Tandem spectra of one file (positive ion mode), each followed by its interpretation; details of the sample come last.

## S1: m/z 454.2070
peak 419.1670 I=1000 / peak 401.1533 I=590 / peak 373.1647 I=570 [C21H25O6+ (loss of CH7NO3)] / peak 359.1496 I=555 [C20H23O6+ (loss of C2H9NO3)] / peak 437.1853 I=538 / peak 387.1419 I=528 / peak 391.1775 I=509 / peak 341.1387 I=480 [C20H21O5+] / peak 401.2065 I=445 / peak 313.1436 I=430 [C19H21O4+] / peak 405.1538 I=414 [C21H25O8+ (loss of CH7NO)] / peak 295.1328 I=319 [C19H19O3+] / peak 345.1707 I=312 [C20H25O5+] / peak 327.1595 I=309 [C20H23O4+] / peak 341.1754 I=300 [C21H25O4+] / peak 327.1226 I=297 [C19H19O5+] / peak 285.1481 I=293 [C18H21O3+] / peak 377.1606 I=292 [C20H25O7+ (loss of C2H7NO2)] / peak 299.1277 I=286 / peak 253.1227 I=275 / peak 229.1229 I=273 [C15H17O2+] / peak 331.1542 I=267 [C19H23O5+] / peak 109.0648 I=265 [C7H9O+] / peak 267.1381 I=261 / peak 345.1328 I=257 [C19H21O6+] / peak 355.1567 I=249 / peak 241.1233 I=249 [C16H17O2+] / peak 271.1335 I=246 [C17H19O3+] / peak 355.1873 I=238 / peak 369.1303 I=237 / peak 133.1012 I=237 [C10H13+] / peak 323.1274 I=233 [C20H19O4+] / peak 317.1383 I=233 [C18H21O5+] / peak 239.1077 I=231 / peak 285.1122 I=223 / peak 419.2061 I=222
Interpretation: Likely formula C22H28O9 ([M+NH4]+, ion C22H32NO9+). Observed at 6.4 min.

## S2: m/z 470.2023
peak 435.1539 I=1000 / peak 375.1430 I=924 [C20H23O7+ (loss of C2H9NO3)] / peak 417.1972 I=689 / peak 357.1324 I=629 [C20H21O6+] / peak 357.1709 I=625 [C21H25O5+] / peak 403.1291 I=613 / peak 389.1559 I=606 / peak 403.1852 I=600 [C18H29NO9+•] / peak 315.1224 I=571 / peak 435.2063 I=557 / peak 339.1593 I=555 [C21H23O4+] / peak 453.1675 I=552 / peak 329.1381 I=538 [C19H21O5+] / peak 389.2039 I=533 / peak 375.1821 I=497 / peak 343.1547 I=484 [C20H23O5+] / peak 269.1190 I=480 / peak 421.1429 I=479 / peak 311.1639 I=478 [C20H23O3+] / peak 407.1694 I=475 [C21H27O8+ (loss of CH5NO2)] / peak 283.1327 I=472 / peak 371.1881 I=457 / peak 269.1521 I=449 / peak 417.1510 I=439 / peak 215.1074 I=436 [C14H15O2+] / peak 311.1275 I=421 [C19H19O4+] / peak 109.0649 I=419 [C7H9O+] / peak 297.1486 I=419 [C19H21O3+] / peak 385.1682 I=396 / peak 301.1431 I=393 [C18H21O4+] / peak 329.1754 I=386 [C20H25O4+] / peak 241.1226 I=386 [C16H17O2+] / peak 81.0338 I=385 [C5H5O+] / peak 297.1118 I=382 / peak 361.1278 I=380 [C19H21O7+] / peak 287.1274 I=379 [C17H19O4+]
Interpretation: The ion is C22H32NO10+. Observed at 6.5 min.

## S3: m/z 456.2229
peak 421.1905 I=1000 / peak 403.1736 I=717 [C22H27O7+ (loss of 2 H2O + NH3)] / peak 361.1656 I=628 [C20H25O6+ (loss of C2H9NO3)] / peak 389.1612 I=626 / peak 343.1545 I=605 [C20H23O5+] / peak 375.1818 I=574 [C21H27O6+ (loss of CH7NO3)] / peak 371.1492 I=522 [C21H23O6+ (loss of CH11NO3)] / peak 329.1380 I=519 [C19H21O5+] / peak 283.1324 I=462 / peak 361.1275 I=460 [C19H21O7+ (loss of C3H13NO2)] / peak 315.1589 I=451 [C19H23O4+] / peak 301.1433 I=442 / peak 315.1219 I=429 / peak 407.1782 I=416 / peak 227.1080 I=386 / peak 241.1231 I=371 [C16H17O2+] / peak 421.1454 I=366 / peak 347.1492 I=365 [C19H23O6+] / peak 439.2080 I=355 / peak 297.1482 I=348 [C19H21O3+] / peak 407.1319 I=335 / peak 287.1277 I=327 / peak 109.0649 I=325 [C7H9O+] / peak 379.1780 I=320 / peak 255.1395 I=318 / peak 269.1171 I=316 / peak 357.1701 I=309 [C21H25O5+ (loss of CH9NO4)] / peak 325.1433 I=307 [C20H21O4+] / peak 107.0856 I=297 [C8H11+] / peak 255.1016 I=294 / peak 273.1132 I=286 / peak 105.0700 I=283 [C8H9+] / peak 311.1274 I=282 [C19H19O4+] / peak 213.0921 I=281 / peak 329.1750 I=274 [C20H25O4+] / peak 393.1463 I=274
Interpretation: The ion is C22H34NO9+. Observed at 6.6 min.

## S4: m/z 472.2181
peak 437.1799 I=1000 [C22H29O9+ (loss of H2O + NH3)] / peak 405.1513 I=930 / peak 359.1491 I=864 [C20H23O6+] / peak 377.1599 I=801 [C20H25O7+ (loss of C2H9NO3)] / peak 423.1652 I=729 [C21H27O9+ (loss of CH7NO)] / peak 419.1643 I=675 / peak 345.1333 I=627 [C19H21O6+] / peak 313.1431 I=563 [C19H21O4+] / peak 391.1776 I=530 / peak 299.1274 I=525 / peak 363.1435 I=484 [C19H23O7+] / peak 331.1538 I=478 [C19H23O5+] / peak 285.1125 I=465 / peak 317.1384 I=464 / peak 271.1327 I=441 / peak 303.1225 I=438 / peak 387.1393 I=411 / peak 373.1255 I=407 / peak 345.1706 I=398 [C20H25O5+] / peak 285.1488 I=391 / peak 341.1382 I=389 [C20H21O5+] / peak 327.1284 I=385 [C12H23O10+] / peak 327.1593 I=383 [C20H23O4+] / peak 173.0963 I=373 [C12H13O+] / peak 335.1493 I=366 [C18H23O6+] / peak 167.0707 I=364 [C9H11O3+] / peak 245.1176 I=361 [C15H17O3+] / peak 135.0804 I=360 [C9H11O+] / peak 257.1176 I=358 [C16H17O3+] / peak 331.1178 I=352 / peak 455.1923 I=348 [C22H31O10+ (loss of NH3)] / peak 189.0911 I=345 [C12H13O2+] / peak 359.1868 I=345 [C21H27O5+] / peak 163.0752 I=344 [C10H11O2+] / peak 123.0803 I=343 [C8H11O+] / peak 289.1431 I=340 [C17H21O4+]
Interpretation: The ion is C22H34NO10+. A better scan would help confirm this. Observed at 6.7 min.

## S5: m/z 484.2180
peak 449.1762 I=1000 / peak 417.1489 I=729 / peak 371.1490 I=670 [C21H23O6+] / peak 389.1595 I=564 [C21H25O7+ (loss of C2H9NO3)] / peak 435.1639 I=535 [C22H27O9+ (loss of CH7NO)] / peak 431.2089 I=504 / peak 431.1589 I=493 / peak 357.1334 I=469 [C20H21O6+] / peak 343.1550 I=468 [C20H23O5+] / peak 399.1378 I=466 / peak 329.1382 I=461 / peak 403.1709 I=443 / peak 467.1880 I=434 / peak 325.1431 I=412 [C20H21O4+] / peak 301.1434 I=390 [C18H21O4+] / peak 297.1485 I=373 / peak 311.1276 I=370 / peak 421.1881 I=360 / peak 357.1678 I=347 / peak 283.1329 I=337 / peak 371.1873 I=336 / peak 145.1011 I=335 [C11H13+] / peak 339.1229 I=335 [C20H19O5+] / peak 315.1583 I=330 [C19H23O4+] / peak 447.3462 I=328 / peak 109.0652 I=326 [C7H9O+] / peak 191.1069 I=321 [C12H15O2+] / peak 135.0805 I=320 [C9H11O+] / peak 119.0857 I=316 [C9H11+] / peak 407.1707 I=311 [C21H27O8+ (loss of C2H7NO2)] / peak 385.1596 I=309 / peak 353.1742 I=306 [C22H25O4+] / peak 353.1406 I=302 / peak 151.0757 I=298 [C9H11O2+] / peak 243.1022 I=294 [C15H15O3+] / peak 159.0803 I=293 [C11H11O+]
Interpretation: The ion is C23H34NO10+. Observed at 6.7 min.

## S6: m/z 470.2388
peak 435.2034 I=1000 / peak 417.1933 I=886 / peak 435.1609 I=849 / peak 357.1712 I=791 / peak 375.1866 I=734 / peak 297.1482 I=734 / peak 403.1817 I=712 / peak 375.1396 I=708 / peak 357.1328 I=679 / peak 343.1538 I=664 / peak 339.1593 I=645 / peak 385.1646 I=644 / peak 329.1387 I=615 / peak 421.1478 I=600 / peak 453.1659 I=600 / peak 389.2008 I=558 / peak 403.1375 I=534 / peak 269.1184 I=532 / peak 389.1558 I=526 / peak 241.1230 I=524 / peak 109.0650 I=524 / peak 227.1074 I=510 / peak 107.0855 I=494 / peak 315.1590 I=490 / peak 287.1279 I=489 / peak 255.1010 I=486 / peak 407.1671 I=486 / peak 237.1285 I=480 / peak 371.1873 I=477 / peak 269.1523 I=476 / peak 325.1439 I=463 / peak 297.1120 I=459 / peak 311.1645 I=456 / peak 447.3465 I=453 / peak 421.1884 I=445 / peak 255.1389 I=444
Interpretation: The ion is C23H36NO9+. Observed at 6.8 min.

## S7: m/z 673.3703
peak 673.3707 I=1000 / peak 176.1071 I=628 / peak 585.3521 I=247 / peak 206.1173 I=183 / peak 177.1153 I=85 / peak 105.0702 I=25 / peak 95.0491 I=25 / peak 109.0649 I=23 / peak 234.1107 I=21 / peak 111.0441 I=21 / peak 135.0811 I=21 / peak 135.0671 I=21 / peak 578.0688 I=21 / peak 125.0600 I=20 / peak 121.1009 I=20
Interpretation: Candidate ion formulas, none certain: C36H53N2O10+ 0.14. Observed at 6.9 min.

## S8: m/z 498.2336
peak 463.1982 I=1000 [C24H31O9+ (loss of H2O + NH3)] / peak 385.1647 I=667 [C22H25O6+] / peak 431.1685 I=612 [C23H27O8+ (loss of CH9NO2)] / peak 445.1804 I=507 / peak 403.1805 I=461 / peak 325.1432 I=449 / peak 371.1482 I=446 [C21H23O6+] / peak 161.0966 I=437 [C11H13O+] / peak 413.1572 I=434 / peak 357.1703 I=425 [C21H25O5+] / peak 109.0652 I=423 [C7H9O+] / peak 417.1936 I=407 / peak 343.1543 I=392 / peak 481.2104 I=386 / peak 311.1269 I=377 / peak 203.1068 I=372 [C13H15O2+] / peak 449.1825 I=370 / peak 403.1287 I=370 / peak 95.0493 I=361 [C6H7O+] / peak 297.1485 I=349 / peak 119.0857 I=348 [C9H11+] / peak 173.0962 I=348 [C12H13O+] / peak 447.3473 I=347 / peak 339.1599 I=342 [C21H23O4+] / peak 107.0858 I=340 [C8H11+] / peak 177.0913 I=337 [C11H13O2+] / peak 189.0914 I=336 [C12H13O2+] / peak 269.1173 I=332 [C17H17O3+] / peak 211.1121 I=330 [C15H15O+] / peak 159.0804 I=322 [C11H11O+] / peak 255.1390 I=321 / peak 353.1375 I=319 [C21H21O5+] / peak 199.1120 I=315 [C14H15O+] / peak 181.0861 I=314 [C10H13O3+] / peak 93.0699 I=313 [C7H9+] / peak 153.0549 I=307 [C8H9O3+]
Interpretation: Likely formula C24H32O10 ([M+NH4]+, ion C24H36NO10+). Observed at 6.9 min.

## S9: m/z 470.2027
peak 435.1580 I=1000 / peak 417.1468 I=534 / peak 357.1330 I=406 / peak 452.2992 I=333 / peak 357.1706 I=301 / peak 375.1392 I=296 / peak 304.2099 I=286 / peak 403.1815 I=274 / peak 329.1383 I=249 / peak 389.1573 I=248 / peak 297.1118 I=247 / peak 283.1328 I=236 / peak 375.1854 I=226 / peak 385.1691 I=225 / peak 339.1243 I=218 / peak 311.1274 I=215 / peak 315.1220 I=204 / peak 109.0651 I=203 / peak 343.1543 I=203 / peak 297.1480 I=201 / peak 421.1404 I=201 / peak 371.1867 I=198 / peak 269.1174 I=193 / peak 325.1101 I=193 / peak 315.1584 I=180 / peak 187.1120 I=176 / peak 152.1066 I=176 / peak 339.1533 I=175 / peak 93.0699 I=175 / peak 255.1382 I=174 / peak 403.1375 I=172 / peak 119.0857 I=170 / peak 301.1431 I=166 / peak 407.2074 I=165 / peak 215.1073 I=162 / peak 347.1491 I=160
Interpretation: Likely formula C22H28O10 ([M+NH4]+, ion C22H32NO10+). Observed at 6.9 min.

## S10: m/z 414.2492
peak 183.1017 I=1000 [C10H15O3+] / peak 165.0912 I=620 [C10H13O2+] / peak 143.0704 I=463 [C7H11O3+] / peak 379.1762 I=433 / peak 301.1435 I=401 [C18H21O4+] / peak 83.0494 I=387 [C5H7O+] / peak 125.0598 I=383 [C7H9O2+] / peak 201.1124 I=375 [C10H17O4+] / peak 319.1545 I=349 [C18H23O5+ (loss of C3H13NO2)] / peak 347.1498 I=330 / peak 365.1604 I=320 / peak 95.0492 I=316 [C6H7O+] / peak 333.1702 I=291 [C19H25O5+ (loss of C2H11NO2)] / peak 109.0649 I=286 [C7H9O+] / peak 214.1436 I=280 [C11H20NO3+] / peak 361.1653 I=271 / peak 95.0856 I=270 [C7H11+] / peak 123.0805 I=263 [C8H11O+] / peak 273.1488 I=246 / peak 137.0962 I=240 [C9H13O+] / peak 207.1015 I=239 [C12H15O3+] / peak 107.0854 I=227 [C8H11+] / peak 329.1389 I=222 / peak 97.0648 I=212 [C6H9O+] / peak 139.1120 I=209 [C9H15O+] / peak 351.1816 I=205 [C19H27O6+ (loss of C2H9NO)] / peak 241.1226 I=203 / peak 179.1068 I=198 [C11H15O2+] / peak 259.1330 I=195 / peak 285.1853 I=188 [C19H25O2+] / peak 397.1915 I=175 / peak 121.1013 I=174 [C9H13+] / peak 287.1279 I=174 / peak 203.1069 I=172 [C13H15O2+] / peak 215.1432 I=170 [C15H19O+] / peak 161.0963 I=168 [C11H13O+]
Interpretation: Likely formula C21H35NO7 ([M+H]+, ion C21H36NO7+). Observed at 7.0 min.

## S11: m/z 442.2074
peak 407.1632 I=1000 / peak 375.1394 I=748 / peak 393.1502 I=729 / peak 347.1487 I=728 [C19H23O6+ (loss of C2H9NO3)] / peak 315.1224 I=707 [C18H19O5+] / peak 375.1854 I=676 / peak 329.1746 I=662 [C20H25O4+] / peak 329.1379 I=604 [C19H21O5+] / peak 407.2084 I=599 / peak 287.1275 I=583 / peak 365.1598 I=582 [C19H25O7+ (loss of C2H7NO2)] / peak 379.1736 I=579 [C20H27O7+ (loss of CH5NO2)] / peak 301.1431 I=577 [C18H21O4+] / peak 333.1330 I=564 [C18H21O6+] / peak 361.1643 I=563 [C20H25O6+ (loss of CH7NO3)] / peak 389.1530 I=550 / peak 315.1587 I=494 [C19H23O4+] / peak 425.1772 I=490 / peak 389.2026 I=474 / peak 357.1684 I=455 / peak 245.1167 I=451 [C15H17O3+] / peak 297.1114 I=448 [C18H17O4+] / peak 241.1233 I=445 [C16H17O2+] / peak 283.1326 I=442 [C18H19O3+] / peak 319.1548 I=439 [C18H23O5+] / peak 255.1382 I=431 / peak 357.1335 I=429 [C20H21O6+ (loss of CH11NO3)] / peak 297.1484 I=410 [C19H21O3+] / peak 227.1074 I=408 [C15H15O2+] / peak 333.1702 I=403 [C19H25O5+] / peak 269.1178 I=397 / peak 109.0648 I=389 [C7H9O+] / peak 215.1066 I=388 [C14H15O2+] / peak 203.1067 I=386 [C13H15O2+] / peak 361.2019 I=374 / peak 305.1386 I=370 [C17H21O5+]
Interpretation: Likely formula C21H28O9 ([M+NH4]+, ion C21H32NO9+). Observed at 7.2 min.

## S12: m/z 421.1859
peak 421.1846 I=1000 [C22H29O8+ (precursor)] / peak 403.1686 I=378 / peak 343.1544 I=331 [C20H23O5+ (loss of C2H6O3)] / peak 109.0649 I=303 [C7H9O+] / peak 283.1328 I=291 [C18H19O3+] / peak 297.1483 I=287 [C19H21O3+] / peak 171.1169 I=281 [C13H15+] / peak 135.0804 I=276 [C9H11O+] / peak 173.0959 I=273 [C12H13O+] / peak 119.0857 I=269 [C9H11+] / peak 107.0858 I=268 [C8H11+] / peak 93.0699 I=266 [C7H9+] / peak 105.0699 I=262 [C8H9+] / peak 121.1011 I=258 [C9H13+] / peak 241.1228 I=246 [C16H17O2+] / peak 325.1433 I=241 [C20H21O4+ (loss of C2H8O4)] / peak 389.1598 I=239 [C21H25O7+ (loss of CH4O)] / peak 175.1116 I=239 [C12H15O+] / peak 227.1073 I=239 [C15H15O2+] / peak 403.2132 I=238 / peak 133.1010 I=236 [C10H13+] / peak 269.1185 I=236 / peak 159.1171 I=225 [C12H15+] / peak 229.1219 I=224 [C15H17O2+] / peak 269.1532 I=223 [C18H21O2+] / peak 159.0806 I=220 [C11H11O+] / peak 183.1167 I=219 [C14H15+] / peak 95.0857 I=219 [C7H11+] / peak 189.0910 I=216 [C12H13O2+] / peak 311.1643 I=215 [C20H23O3+] / peak 161.0962 I=209 [C11H13O+] / peak 357.1700 I=209 [C21H25O5+ (loss of CH2O2 + H2O)] / peak 343.1909 I=208 [C21H27O4+ (loss of CH2O4)] / peak 131.0856 I=207 [C10H11+] / peak 157.1014 I=206 [C12H13+] / peak 361.1632 I=205 [C20H25O6+ (loss of C2H4O2)]
Interpretation: Likely formula C22H28O8 ([M+H]+, ion C22H29O8+). Observed at 7.3 min.

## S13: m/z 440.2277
peak 405.1928 I=1000 / peak 391.1782 I=617 / peak 327.1589 I=582 [C20H23O4+] / peak 345.1702 I=573 [C20H25O5+ (loss of C2H9NO3)] / peak 423.2081 I=537 / peak 373.1650 I=535 [C21H25O6+ (loss of CH9NO2)] / peak 387.1800 I=535 [C22H27O6+ (loss of 2 H2O + NH3)] / peak 359.1856 I=532 [C21H27O5+ (loss of CH7NO3)] / peak 377.1991 I=424 / peak 313.1428 I=423 [C19H21O4+] / peak 299.1638 I=422 [C19H23O3+] / peak 363.1812 I=328 [C20H27O6+ (loss of C2H7NO2)] / peak 341.1753 I=322 [C21H25O4+ (loss of CH9NO4)] / peak 359.1483 I=318 [C20H23O6+ (loss of C2H11NO2)] / peak 285.1487 I=310 / peak 355.1530 I=281 [C21H23O5+ (loss of CH11NO3)] / peak 299.1274 I=280 / peak 215.1070 I=279 [C14H15O2+] / peak 159.1172 I=271 [C12H15+] / peak 267.1378 I=271 / peak 225.1278 I=267 [C16H17O+] / peak 119.0855 I=266 [C9H11+] / peak 303.1591 I=263 [C18H23O4+] / peak 281.1532 I=261 [C19H21O2+] / peak 345.1328 I=259 [C19H21O6+ (loss of C3H13NO2)] / peak 405.1509 I=239 / peak 313.1803 I=237 [C20H25O3+] / peak 377.1513 I=235 / peak 309.1472 I=233 / peak 285.1116 I=229 / peak 257.1534 I=224 [C17H21O2+] / peak 331.1536 I=222 [C19H23O5+] / peak 187.1119 I=221 [C13H15O+] / peak 317.1423 I=221 / peak 423.1593 I=221 / peak 95.0491 I=220 [C6H7O+]
Interpretation: Likely formula C22H30O8 ([M+NH4]+, ion C22H34NO8+). Observed at 7.4 min.

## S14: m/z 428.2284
peak 393.1931 I=1000 / peak 361.1652 I=855 [C20H25O6+ (loss of CH9NO2)] / peak 315.1585 I=782 [C19H23O4+] / peak 333.1693 I=730 [C19H25O5+ (loss of C2H9NO3)] / peak 379.1759 I=721 [C20H27O7+ (loss of CH7NO)] / peak 375.1808 I=634 [C21H27O6+ (loss of 2 H2O + NH3)] / peak 347.1856 I=519 [C20H27O5+ (loss of CH7NO3)] / peak 301.1428 I=491 [C18H21O4+] / peak 379.1371 I=480 / peak 343.1545 I=452 [C20H23O5+ (loss of CH11NO3)] / peak 333.1323 I=450 [C18H21O6+ (loss of C3H13NO2)] / peak 273.1482 I=449 / peak 259.1325 I=422 / peak 365.1568 I=420 / peak 287.1636 I=399 [C18H23O3+] / peak 283.1325 I=378 [C18H19O3+] / peak 411.2021 I=377 [C21H31O8+ (loss of NH3)] / peak 255.1375 I=375 / peak 393.1510 I=361 / peak 95.0490 I=331 [C6H7O+] / peak 173.0961 I=330 [C12H13O+] / peak 351.1433 I=328 [C18H23O7+ (loss of C3H11NO)] / peak 329.1382 I=326 [C19H21O5+ (loss of C2H13NO3)] / peak 227.1082 I=325 / peak 171.1169 I=325 [C13H15+] / peak 273.1119 I=323 / peak 347.1486 I=323 [C19H23O6+ (loss of C2H11NO2)] / peak 297.1483 I=319 [C19H21O3+] / peak 203.1063 I=317 [C13H15O2+] / peak 187.1114 I=313 [C13H15O+] / peak 319.1171 I=313 / peak 195.1014 I=307 [C11H15O3+] / peak 287.1274 I=305 / peak 365.2003 I=301 / peak 241.1218 I=296 / peak 351.1795 I=293 [C19H27O6+ (loss of C2H7NO2)]
Interpretation: Likely formula C21H30O8 ([M+NH4]+, ion C21H34NO8+). Observed at 7.5 min.

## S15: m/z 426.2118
peak 391.1725 I=1000 / peak 377.1589 I=972 [C20H25O7+ (loss of CH7NO)] / peak 409.1866 I=686 [C21H29O8+ (loss of NH3)] / peak 359.1487 I=683 [C20H23O6+ (loss of CH9NO2)] / peak 331.1537 I=663 [C19H23O5+ (loss of C2H9NO3)] / peak 313.1433 I=567 [C19H21O4+] / peak 285.1481 I=501 [C18H21O3+] / peak 345.1700 I=496 [C20H25O5+ (loss of CH7NO3)] / peak 317.1380 I=475 [C18H21O5+] / peak 363.1802 I=470 [C20H27O6+ (loss of CH5NO2)] / peak 373.1613 I=418 / peak 271.1327 I=388 / peak 349.1650 I=384 [C19H25O6+ (loss of C2H7NO2)] / peak 341.1378 I=376 [C20H21O5+ (loss of CH11NO3)] / peak 145.1012 I=368 [C11H13+] / peak 299.1273 I=356 [C18H19O4+] / peak 303.1589 I=354 [C18H23O4+] / peak 391.2136 I=332 / peak 281.1392 I=323 [C15H21O5+] / peak 253.1223 I=320 / peak 243.1380 I=310 [C16H19O2+] / peak 189.0909 I=310 [C12H13O2+] / peak 161.0961 I=293 [C11H13O+] / peak 257.1530 I=291 [C17H21O2+] / peak 229.1228 I=287 [C15H17O2+] / peak 289.1436 I=281 [C17H21O4+] / peak 225.1281 I=279 [C16H17O+] / peak 257.1169 I=271 / peak 373.2044 I=266 / peak 359.1862 I=266 / peak 157.1013 I=265 [C12H13+] / peak 299.1629 I=265 [C19H23O3+] / peak 119.0856 I=261 [C9H11+] / peak 211.1123 I=253 [C15H15O+] / peak 317.1749 I=249 [C19H25O4+] / peak 345.1322 I=235 [C19H21O6+ (loss of C2H11NO2)]
Interpretation: Likely formula C21H28O8 ([M+NH4]+, ion C21H32NO8+). Observed at 7.6 min.

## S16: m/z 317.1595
peak 243.1225 I=1000 [C12H19O5+ (loss of C3H6O2)] / peak 141.0546 I=987 [C7H9O3+] / peak 187.0601 I=847 [C8H11O5+] / peak 257.1378 I=362 [C13H21O5+ (loss of C2H4O2)] / peak 159.0653 I=344 [C7H11O4+] / peak 97.0648 I=212 [C6H9O+] / peak 197.1169 I=191 [C11H17O3+] / peak 285.1319 I=174 / peak 239.1270 I=174 [C13H19O4+ (loss of C2H6O3)] / peak 123.0440 I=108 [C7H7O2+] / peak 225.1112 I=96 [C12H17O4+ (loss of C3H8O3)] / peak 99.0441 I=90 [C5H7O2+] / peak 155.0699 I=76 [C8H11O3+] / peak 195.1380 I=74 [C12H19O2+] / peak 253.1420 I=72 / peak 137.0597 I=68 [C8H9O2+] / peak 183.0651 I=67 [C9H11O4+] / peak 139.0753 I=65 [C8H11O2+] / peak 165.0547 I=60 [C9H9O3+] / peak 109.1011 I=57 [C8H13+] / peak 213.1487 I=55 [C12H21O3+] / peak 299.1654 I=50 / peak 197.0808 I=50 [C10H13O4+] / peak 227.1636 I=44 [C13H23O3+ (loss of C2H2O4)] / peak 137.0962 I=43 [C9H13O+] / peak 211.0597 I=42 / peak 179.1066 I=40 / peak 221.1165 I=37 / peak 111.0803 I=34 / peak 95.0855 I=34 / peak 151.1116 I=33 / peak 219.1015 I=33 / peak 93.0700 I=32 / peak 197.1327 I=31
Interpretation: Likely formula C15H24O7 ([M+H]+, ion C15H25O7+). Observed at 7.7 min.

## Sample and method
Source given for the study: environmental samples
MS platform: Q Exactive
Material: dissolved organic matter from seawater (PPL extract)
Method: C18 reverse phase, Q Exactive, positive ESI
Extract: solid phase extraction (PPL), methanol
Dataset: Lab ETNP 2017 and 2018
Keywords: DOM, marine metabolomes
Accession: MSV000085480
